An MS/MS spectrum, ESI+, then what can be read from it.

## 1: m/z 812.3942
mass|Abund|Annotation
812.397|1.000|C41H55N7NaO9+ precursor
699.312|0.260|
596.339|0.173|
292.126|0.059|
649.336|0.045|
556.252|0.039|
536.247|0.036|
483.005|0.036|
597.339|0.036|
647.331|0.036|
268.096|0.032|
180.234|0.031|
118.844|0.028|
240.217|0.027|C10H27N5Na+
82.097|0.025|
Annotation?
C41H55N7NaO9+; most likely C41H55N7O9 as [M+Na]+. No structure assigned. This scan alone may not settle the call. (p = 0.78). RT 3.1 min.
Possible structures for C41H55N7O9 [M+Na]+ (probability): CCC(C)C(NC(=O)C1CCCN1C(=O)CNC(=O)C1CCCN1C(=O)C(Cc1ccccc1)NC(=O)C1CCCN1C(=O)C(N)Cc1ccc(O)cc1)C(=O)O 0.39; CC(C)CC(NC(=O)C1CCCN1C(=O)CNC(=O)C1CCCN1C(=O)C(Cc1ccccc1)NC(=O)C1CCCN1C(=O)C(N)Cc1ccc(O)cc1)C(=O)O (in silico) 0.03; something else 0.58

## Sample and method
Listed for the study as a whole: Pseudomonas, Bacillus
Mass spectrometer: Q Exactive
Preparation in this study: Agar sections from petri dish cultures on LB; UHPLC C18 Kinetex column, water/acetonitrile with 0.1% formic acid gradient; Q Exactive positive mode data-dependent MS/MS.
Time: 24 h
Medium: LB agar
Data set: Pseud Bac timecourse 2
